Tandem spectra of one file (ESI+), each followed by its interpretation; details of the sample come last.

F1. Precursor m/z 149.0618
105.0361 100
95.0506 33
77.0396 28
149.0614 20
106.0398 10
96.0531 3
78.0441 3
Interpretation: Candidate ion formulas, none certain: C6H13O2S+ (76% of fragment height). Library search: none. Retention 360 s.

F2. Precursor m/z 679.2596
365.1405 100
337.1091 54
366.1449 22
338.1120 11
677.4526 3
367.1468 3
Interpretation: Candidate ion formulas, none certain: C33H43O15+ (94% of fragment height). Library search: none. Retention 364 s.

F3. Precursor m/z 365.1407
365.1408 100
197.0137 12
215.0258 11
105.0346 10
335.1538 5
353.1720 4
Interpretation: Best ion formula, uncertain: C20H22NaO5+. A better scan would help confirm this. Retention 370 s.

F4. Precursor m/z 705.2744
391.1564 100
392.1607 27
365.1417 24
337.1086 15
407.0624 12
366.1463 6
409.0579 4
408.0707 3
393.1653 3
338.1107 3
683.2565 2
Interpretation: Candidate ion formulas, none certain: C35H45O15+ (96% of fragment height). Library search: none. Retention 382 s.

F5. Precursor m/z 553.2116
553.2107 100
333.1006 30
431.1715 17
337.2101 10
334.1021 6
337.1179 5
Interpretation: Best ion formula, uncertain: C28H34NaO10+. A better scan would help confirm this. Retention 408 s.
Chance of each structure for C28H34O10 [M+Na]+: bis[2-(2-benzoyloxyethoxy)ethyl] hexanedioate, O=C(CCCCC(=O)OCCOCCOC(=O)c1ccccc1)OCCOCCOC(=O)c1ccccc1 (26%); not listed (74%)
Fragment ions: m/z 333.1006 C17H17O7+; m/z 553.2107 C28H34NaO10+ precursor

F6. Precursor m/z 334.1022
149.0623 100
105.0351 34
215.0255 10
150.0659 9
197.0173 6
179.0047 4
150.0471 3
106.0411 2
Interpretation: Candidate ion formulas, none certain: C16H17FN3O2S+ (100% of fragment height). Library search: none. Retention 411 s.

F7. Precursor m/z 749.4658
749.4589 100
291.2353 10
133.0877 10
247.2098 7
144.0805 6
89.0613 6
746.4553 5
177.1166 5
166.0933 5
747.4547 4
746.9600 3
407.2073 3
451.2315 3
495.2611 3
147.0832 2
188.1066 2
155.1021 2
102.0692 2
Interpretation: Small ions: 89.0613 C4H9O2+. Formula: undetermined. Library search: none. Retention 416 s.

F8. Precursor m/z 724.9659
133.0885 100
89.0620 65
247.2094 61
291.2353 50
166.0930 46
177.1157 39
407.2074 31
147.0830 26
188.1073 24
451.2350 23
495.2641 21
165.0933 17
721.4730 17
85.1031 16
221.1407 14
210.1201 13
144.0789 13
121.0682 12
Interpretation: Small ions: 85.1031 C6H13+. Formula: undetermined. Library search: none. Retention 416 s.

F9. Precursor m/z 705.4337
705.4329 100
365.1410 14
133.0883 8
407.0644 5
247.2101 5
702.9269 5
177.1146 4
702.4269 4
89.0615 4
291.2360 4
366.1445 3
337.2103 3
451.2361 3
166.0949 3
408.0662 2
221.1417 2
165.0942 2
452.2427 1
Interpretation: Small ions: 89.0615 C4H9O2+. Formula: undetermined. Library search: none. Retention 417 s.

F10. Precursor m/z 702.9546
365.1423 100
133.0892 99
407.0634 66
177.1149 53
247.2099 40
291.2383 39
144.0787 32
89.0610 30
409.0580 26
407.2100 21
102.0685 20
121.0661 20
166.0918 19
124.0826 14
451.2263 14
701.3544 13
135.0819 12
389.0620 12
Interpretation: Small ions: 89.0610 C4H9O2+. Formula: undetermined. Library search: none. Retention 418 s.

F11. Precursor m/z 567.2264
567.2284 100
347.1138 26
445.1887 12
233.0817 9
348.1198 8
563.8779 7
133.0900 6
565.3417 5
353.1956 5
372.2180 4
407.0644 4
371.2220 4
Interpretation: Best ion formula, uncertain: C29H36NaO10+. A better scan would help confirm this. Retention 424 s.
Chance of each structure for C29H36O10 [M+Na]+: 10-Deacetylbaccatin III, CC(=O)OC12COC1CC(O)C1(C)C(=O)C(O)C3=C(C)C(O)CC(O)(C(OC(=O)c4ccccc4)C21)C3(C)C (38%); C=C(C)C12OC3(C)OC1C1C(O)C(C)(O)C(O)C4(O)C(O)C(C)=CC4C1(O3)C(C)C2OC(=O)c1ccccc1 (4%); not listed (58%)
Fragment ions: m/z 233.0817 C13H13O4+

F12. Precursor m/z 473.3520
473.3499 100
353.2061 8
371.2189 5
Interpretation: Best ion formula, uncertain: C26H49O7+. A better scan would help confirm this. Retention 425 s.

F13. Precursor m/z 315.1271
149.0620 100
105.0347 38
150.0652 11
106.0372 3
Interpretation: Best ion formula, uncertain: C18H19O5+. Much of the strong signal is not assigned to this ion. Retention 430 s.

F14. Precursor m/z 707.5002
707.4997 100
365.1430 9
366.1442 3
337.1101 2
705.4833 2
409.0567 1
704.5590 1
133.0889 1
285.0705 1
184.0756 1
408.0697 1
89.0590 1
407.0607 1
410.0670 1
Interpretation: Ion C35H72NaO12+, likely [M+Na]+ of C35H72O12; structure open. Another ion of the same compound would help confirm this. Retention 434 s.
Fragment ions: m/z 89.0590 C4H9O2+; m/z 707.4997 C35H72NaO12+ precursor

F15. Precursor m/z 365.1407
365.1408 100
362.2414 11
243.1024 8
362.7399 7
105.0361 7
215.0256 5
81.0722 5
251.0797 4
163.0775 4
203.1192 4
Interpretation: Ion formula C20H22NaO5+; adduct and structure open. Another ion of the same compound would help confirm this. Retention 437 s.

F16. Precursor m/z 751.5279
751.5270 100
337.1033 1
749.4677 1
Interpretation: Best ion formula, uncertain: C37H76NaO13+. Another ion of the same compound would help confirm this. Retention 443 s.

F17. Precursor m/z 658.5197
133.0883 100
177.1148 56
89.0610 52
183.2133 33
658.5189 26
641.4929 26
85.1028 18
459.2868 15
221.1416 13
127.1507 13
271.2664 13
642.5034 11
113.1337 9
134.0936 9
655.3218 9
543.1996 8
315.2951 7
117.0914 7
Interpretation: Best ion formula, uncertain: C37H72NO8+. The call may need more than this one scan. Retention 447 s.
Fragment ions: m/z 85.1028 C6H13+; m/z 113.1337 C8H17+; m/z 117.0914 C6H13O2+; m/z 271.2664 C17H35O2+; m/z 641.4929 C37H69O8+ loss of NH3; m/z 658.5189 C37H72NO8+ precursor

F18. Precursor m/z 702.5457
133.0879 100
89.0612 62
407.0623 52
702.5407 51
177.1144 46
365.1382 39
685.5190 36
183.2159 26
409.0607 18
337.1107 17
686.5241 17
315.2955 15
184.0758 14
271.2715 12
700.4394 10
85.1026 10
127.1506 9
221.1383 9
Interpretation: Best ion formula, uncertain: C35H76NO12+. Retention 447 s.
Fragment ions: m/z 85.1026 C6H13+; m/z 89.0612 C4H9O2+; m/z 133.0879 C6H13O3+; m/z 184.0758 C12H10NO+; m/z 221.1383 C10H21O5+; m/z 685.5190 C35H73O12+ loss of NH3; m/z 702.5407 C35H76NO12+ precursor

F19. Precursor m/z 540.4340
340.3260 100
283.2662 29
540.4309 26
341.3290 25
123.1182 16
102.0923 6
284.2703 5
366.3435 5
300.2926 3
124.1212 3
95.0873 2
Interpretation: Ion formula C31H58NO6+; adduct and structure open. Much of the strong signal is not assigned to this ion. Retention 465 s.

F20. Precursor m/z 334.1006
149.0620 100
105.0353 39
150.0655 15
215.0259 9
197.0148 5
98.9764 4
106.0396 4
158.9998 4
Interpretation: Candidate ion formulas, none certain: C19H16N3OS+ (100% of fragment height). Top candidate: [M+H]+ of C19H15N3OS. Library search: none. Retention 467 s.

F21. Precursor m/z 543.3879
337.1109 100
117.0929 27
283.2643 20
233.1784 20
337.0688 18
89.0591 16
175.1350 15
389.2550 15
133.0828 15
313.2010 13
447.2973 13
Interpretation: Small ions: 117.0929 C6H13O2+, 89.0591 C4H9O2+. Formula: undetermined. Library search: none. Retention 472 s.

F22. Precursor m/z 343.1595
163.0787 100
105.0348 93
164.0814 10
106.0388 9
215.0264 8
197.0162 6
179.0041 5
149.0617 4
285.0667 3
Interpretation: Candidate ion formulas, none certain: C18H23N4OS+ (95% of fragment height). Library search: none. Retention 475 s.

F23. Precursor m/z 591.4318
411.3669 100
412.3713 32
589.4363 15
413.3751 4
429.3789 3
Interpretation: Best ion formula, uncertain: C35H59O7+. A better scan would help confirm this. Retention 479 s.
Chance of each structure for C35H58O7 [M+H]+: CCC(CCC(C)C1CCC2C3C(=O)C=C4CC(OC5OC(CO)C(O)C(O)C5O)CCC4(C)C3CCC12C)C(C)C (18%); not listed (82%)
Fragment ions: m/z 411.3669 C29H47O+ loss of C6H12O6

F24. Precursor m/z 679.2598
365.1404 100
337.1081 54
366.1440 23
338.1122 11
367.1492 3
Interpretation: Candidate ion formulas, none certain: C33H43O15+ (100% of fragment height). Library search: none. Retention 485 s.

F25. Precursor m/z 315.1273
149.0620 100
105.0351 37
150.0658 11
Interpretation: Best ion formula, uncertain: C18H19O5+. Much of the strong signal is not assigned to this ion. Retention 494 s.

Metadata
Mass spectrometer: maXis
Sample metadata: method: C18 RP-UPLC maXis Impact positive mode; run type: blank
